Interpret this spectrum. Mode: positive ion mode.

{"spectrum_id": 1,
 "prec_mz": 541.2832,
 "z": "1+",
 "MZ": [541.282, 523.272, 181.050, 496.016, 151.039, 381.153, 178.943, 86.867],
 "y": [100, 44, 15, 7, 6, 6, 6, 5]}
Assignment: Losses from the precursor: H2O to 523.272. Ion C22H46NaO13+, likely [M+Na]+ of C22H46O13; structure open. This ion alone may not settle the call. Observed at 2.6 min.

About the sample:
Organism or sample type: Homo sapiens
Instrument: Q Exactive
Clinical group: Staphylococcus aureus device infection
Treatment: bacteriophage therapy with antibiotics
Extract: ethanol-water (1:1)
Material: nasal cavity swab
Method: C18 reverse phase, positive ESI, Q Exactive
Time: day 19
Title: Bacteriophage
MassIVE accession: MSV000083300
